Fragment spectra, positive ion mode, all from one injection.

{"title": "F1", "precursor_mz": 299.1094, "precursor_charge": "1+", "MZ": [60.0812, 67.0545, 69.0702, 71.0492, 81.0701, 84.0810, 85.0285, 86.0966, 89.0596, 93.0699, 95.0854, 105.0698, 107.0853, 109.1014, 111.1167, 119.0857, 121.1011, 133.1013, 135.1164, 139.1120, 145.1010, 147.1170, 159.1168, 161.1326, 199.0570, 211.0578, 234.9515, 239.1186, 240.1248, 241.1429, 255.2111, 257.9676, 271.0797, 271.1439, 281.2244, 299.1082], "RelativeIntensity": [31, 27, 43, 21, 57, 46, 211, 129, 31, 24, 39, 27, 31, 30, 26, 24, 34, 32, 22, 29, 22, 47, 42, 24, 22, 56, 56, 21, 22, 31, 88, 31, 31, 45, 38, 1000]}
Small ions: 161.1326 C12H17+, 159.1168 C12H15+, 147.1170 C11H15+, 145.1010 C11H13+, 139.1120 C9H15O+, 135.1164 C10H15+, 121.1011 C9H13+, 119.0857 C9H11+, 111.1167 C8H15+, 109.1014 C8H13+, 107.0853 C8H11+, 105.0698 C8H9+, 95.0854 C7H11+, 93.0699 C7H9+, 89.0596 C4H9O2+, 86.0966 C5H12N+, 85.0285 C4H5O2+, 84.0810 C5H10N+, 81.0701 C6H9+, 71.0492 C4H7O+, 69.0702 C5H9+, 67.0545 C5H7+, 60.0812 C3H10N+. Often a marker: 86.0966 (leucine or isoleucine immonium), 85.0285 (the acylcarnitine marker), 84.0810 (lysine or pipecolate immonium); isomers are possible. Eluted at 235 s.

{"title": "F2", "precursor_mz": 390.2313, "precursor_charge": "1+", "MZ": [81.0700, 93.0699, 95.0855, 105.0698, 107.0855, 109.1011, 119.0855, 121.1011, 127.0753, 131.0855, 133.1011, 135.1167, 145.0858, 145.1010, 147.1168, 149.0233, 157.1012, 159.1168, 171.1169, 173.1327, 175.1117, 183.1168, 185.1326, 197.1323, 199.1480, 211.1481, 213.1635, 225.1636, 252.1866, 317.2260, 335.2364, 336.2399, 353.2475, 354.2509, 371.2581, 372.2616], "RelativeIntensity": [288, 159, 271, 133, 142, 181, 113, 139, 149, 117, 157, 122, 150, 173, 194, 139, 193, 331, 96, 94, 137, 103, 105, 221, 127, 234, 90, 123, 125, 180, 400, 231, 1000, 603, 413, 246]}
Small ions: 173.1327 C13H17+, 171.1169 C13H15+, 159.1168 C12H15+, 157.1012 C12H13+, 147.1168 C11H15+, 145.1010 C11H13+, 135.1167 C10H15+, 131.0855 C10H11+, 127.0753 C7H11O2+, 121.1011 C9H13+, 119.0855 C9H11+, 109.1011 C8H13+, 107.0855 C8H11+, 105.0698 C8H9+, 95.0855 C7H11+, 93.0699 C7H9+, 81.0700 C6H9+. Eluted at 251 s.

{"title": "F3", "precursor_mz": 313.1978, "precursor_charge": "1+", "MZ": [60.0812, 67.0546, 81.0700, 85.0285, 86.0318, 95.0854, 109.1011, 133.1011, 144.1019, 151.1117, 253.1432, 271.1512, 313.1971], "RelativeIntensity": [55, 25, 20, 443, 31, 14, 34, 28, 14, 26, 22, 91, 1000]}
Precursor loses C3H6 to 271.1512. Small ions: 109.1011 C8H13+, 85.0285 C4H5O2+, 67.0546 C5H7+, 60.0812 C3H10N+. Often a marker: 85.0285 (the acylcarnitine marker); isomers are possible. Eluted at 256 s.

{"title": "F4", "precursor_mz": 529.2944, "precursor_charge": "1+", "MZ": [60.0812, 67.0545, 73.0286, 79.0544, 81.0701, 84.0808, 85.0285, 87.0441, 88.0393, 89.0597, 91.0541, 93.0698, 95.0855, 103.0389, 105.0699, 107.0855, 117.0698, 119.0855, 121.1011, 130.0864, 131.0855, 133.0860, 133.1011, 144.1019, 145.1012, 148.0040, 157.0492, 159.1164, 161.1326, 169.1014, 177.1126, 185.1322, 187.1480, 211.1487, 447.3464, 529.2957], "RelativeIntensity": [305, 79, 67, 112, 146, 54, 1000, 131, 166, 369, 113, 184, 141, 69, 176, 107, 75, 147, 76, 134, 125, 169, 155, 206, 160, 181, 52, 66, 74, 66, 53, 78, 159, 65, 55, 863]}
Small ions: 169.1014 C13H13+, 161.1326 C12H17+, 159.1164 C12H15+, 145.1012 C11H13+, 144.1019 C7H14NO2+, 131.0855 C10H11+, 130.0864 C6H12NO2+, 121.1011 C9H13+, 119.0855 C9H11+, 117.0698 C9H9+, 107.0855 C8H11+, 105.0699 C8H9+, 103.0389 C4H7O3+, 95.0855 C7H11+, 93.0698 C7H9+, 91.0541 C7H7+, 89.0597 C4H9O2+, 88.0393 C3H6NO2+, 87.0441 C4H7O2+, 85.0285 C4H5O2+, 84.0808 C5H10N+, 81.0701 C6H9+, 79.0544 C6H7+, 73.0286 C3H5O2+, 67.0545 C5H7+, 60.0812 C3H10N+. Often a marker: 89.0597 (polyethylene glycol unit), 85.0285 (the acylcarnitine marker); isomers are possible. Ranked ion formulas (unconfirmed): C26H45N2O7S+ (score 0.24, explains 95%). Eluted at 222 s.

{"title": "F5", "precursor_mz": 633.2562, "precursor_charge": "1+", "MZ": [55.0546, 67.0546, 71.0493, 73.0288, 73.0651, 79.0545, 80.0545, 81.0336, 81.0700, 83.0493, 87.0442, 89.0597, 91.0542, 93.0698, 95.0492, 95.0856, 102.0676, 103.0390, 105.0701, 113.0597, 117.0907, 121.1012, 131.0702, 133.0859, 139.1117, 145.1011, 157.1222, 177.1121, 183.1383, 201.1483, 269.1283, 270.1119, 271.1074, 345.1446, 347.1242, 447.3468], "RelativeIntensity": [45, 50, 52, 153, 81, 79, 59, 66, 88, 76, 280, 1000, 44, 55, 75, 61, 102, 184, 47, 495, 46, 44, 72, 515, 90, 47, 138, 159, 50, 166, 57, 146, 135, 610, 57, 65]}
Small ions: 157.1222 C9H17O2+, 139.1117 C9H15O+, 131.0702 C6H11O3+, 113.0597 C6H9O2+, 103.0390 C4H7O3+, 95.0856 C7H11+, 95.0492 C6H7O+, 93.0698 C7H9+, 89.0597 C4H9O2+, 87.0442 C4H7O2+, 83.0493 C5H7O+, 81.0700 C6H9+, 81.0336 C5H5O+, 79.0545 C6H7+, 73.0651 C4H9O+, 73.0288 C3H5O2+, 71.0493 C4H7O+. Often a marker: 89.0597 (polyethylene glycol unit); isomers are possible. Eluted at 250 s.

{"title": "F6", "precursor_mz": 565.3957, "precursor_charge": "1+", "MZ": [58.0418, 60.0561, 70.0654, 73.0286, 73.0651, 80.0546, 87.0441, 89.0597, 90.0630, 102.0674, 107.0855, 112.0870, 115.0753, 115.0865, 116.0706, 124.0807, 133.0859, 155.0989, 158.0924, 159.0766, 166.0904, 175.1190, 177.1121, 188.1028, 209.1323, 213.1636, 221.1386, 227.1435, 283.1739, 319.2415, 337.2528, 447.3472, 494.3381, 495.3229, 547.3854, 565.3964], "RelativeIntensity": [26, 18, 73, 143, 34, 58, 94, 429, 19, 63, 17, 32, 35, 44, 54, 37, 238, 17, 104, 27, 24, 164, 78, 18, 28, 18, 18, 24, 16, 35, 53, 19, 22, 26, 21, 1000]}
[M+H]+ of C30H52N4O6; probably Arg-CA, CC(CCC(=O)NC(CCCNC(=N)N)C(=O)O)C1CCC2C3C(O)CC4CC(O)CCC4(C)C3CC(O)C12C or a near isomer. Eluted at 258 s.
Peaks: 565.3964 precursor | 547.3854 C30H51N4O5+ (H2O lost) | 494.3381 C30H44N3O3+ (H9NO3 lost) | 227.1435 C16H19O+ | 213.1636 C16H21+ | 209.1323 C16H17+ | 188.1028 C7H14N3O3+ | 175.1190 C6H15N4O2+ | 159.0766 C6H11N2O3+ | 158.0924 C6H12N3O2+ | 116.0706 C5H10NO2+ | 115.0865 C5H11N2O+ | 115.0753 C6H11O2+ | 112.0870 C5H10N3+ | 87.0441 C4H7O2+ | 73.0651 C4H9O+ | 73.0286 C3H5O2+ | 70.0654 C4H8N+

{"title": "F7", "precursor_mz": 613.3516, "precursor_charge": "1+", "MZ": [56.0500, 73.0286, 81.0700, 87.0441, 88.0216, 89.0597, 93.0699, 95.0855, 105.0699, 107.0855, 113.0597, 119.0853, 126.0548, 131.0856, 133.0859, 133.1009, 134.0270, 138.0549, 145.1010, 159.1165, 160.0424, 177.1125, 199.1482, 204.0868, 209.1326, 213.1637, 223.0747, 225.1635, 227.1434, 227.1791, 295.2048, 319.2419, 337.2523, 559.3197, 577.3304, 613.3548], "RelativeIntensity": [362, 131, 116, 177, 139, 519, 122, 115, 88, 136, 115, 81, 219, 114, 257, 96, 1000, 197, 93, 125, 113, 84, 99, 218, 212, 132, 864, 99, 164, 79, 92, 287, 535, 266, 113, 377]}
Likely formula C31H52N2O8S ([M+H]+, ion C31H53N2O8S+). Likely class: Steroids and steroid derivatives. Eluted at 251 s.
Candidates for C31H52N2O8S [M+H]+, with the chance of each: CC(O)C(NC(=O)C(CS)NC(=O)CCC(C)C1CCC2C3C(O)CC4CC(O)CCC4(C)C3CC(O)C12C)C(=O)O (in silico) 11% | other 89%
Peaks: 613.3548 precursor | 577.3304 C31H49N2O6S+ (2 H2O lost) | 559.3197 C31H47N2O5S+ (3 H2O lost) | 227.1791 C17H23+ | 227.1434 C16H19O+ | 225.1635 C17H21+ | 213.1637 C16H21+ | 204.0868 C8H14NO5+ | 199.1482 C15H19+ | 160.0424 C6H10NO2S+ | 159.1165 C12H15+ | 145.1010 C11H13+ | 138.0549 C7H8NO2+ | 134.0270 C4H8NO2S+ | 131.0856 C10H11+ | 126.0548 C6H8NO2+ | 119.0853 C9H11+ | 113.0597 C6H9O2+ | 107.0855 C8H11+ | 105.0699 C8H9+ | 95.0855 C7H11+ | 93.0699 C7H9+ | 88.0216 C3H6NS+ | 87.0441 C4H7O2+ | 81.0700 C6H9+ | 73.0286 C3H5O2+ | 56.0500 C3H6N+

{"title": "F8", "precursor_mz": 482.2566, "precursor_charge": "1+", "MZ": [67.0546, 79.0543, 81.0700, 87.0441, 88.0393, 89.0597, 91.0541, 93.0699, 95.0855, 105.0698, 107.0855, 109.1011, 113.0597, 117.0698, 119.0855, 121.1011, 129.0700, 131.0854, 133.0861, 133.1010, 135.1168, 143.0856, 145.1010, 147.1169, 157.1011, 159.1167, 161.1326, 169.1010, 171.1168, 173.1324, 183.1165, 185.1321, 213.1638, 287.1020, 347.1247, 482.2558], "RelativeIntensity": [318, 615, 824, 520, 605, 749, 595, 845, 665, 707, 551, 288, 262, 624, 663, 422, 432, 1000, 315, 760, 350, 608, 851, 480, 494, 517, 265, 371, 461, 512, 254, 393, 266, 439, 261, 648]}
Ion formula probably C25H40NO6S+. Eluted at 257 s.
Peaks: 482.2558 precursor | 213.1638 C16H21+ | 185.1321 C14H17+ | 183.1165 C14H15+ | 173.1324 C13H17+ | 171.1168 C13H15+ | 169.1010 C13H13+ | 161.1326 C12H17+ | 159.1167 C12H15+ | 157.1011 C12H13+ | 147.1169 C11H15+ | 145.1010 C11H13+ | 143.0856 C11H11+ | 135.1168 C10H15+ | 131.0854 C10H11+ | 129.0700 C10H9+ | 121.1011 C9H13+ | 119.0855 C9H11+ | 117.0698 C9H9+ | 113.0597 C6H9O2+ | 109.1011 C8H13+ | 107.0855 C8H11+ | 105.0698 C8H9+ | 95.0855 C7H11+ | 93.0699 C7H9+ | 91.0541 C7H7+ | 88.0393 C3H6NO2+ | 87.0441 C4H7O2+ | 81.0700 C6H9+ | 79.0543 C6H7+ | 67.0546 C5H7+

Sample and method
Organism or sample type: Homo sapiens
Instrument: Q Exactive
Study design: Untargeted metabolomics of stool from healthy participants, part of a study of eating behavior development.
Material: stool
Method: C18 RP-UHPLC, Q Exactive, positive mode
Clinical group: healthy
Extract: ethanol-water (9:1)
Study: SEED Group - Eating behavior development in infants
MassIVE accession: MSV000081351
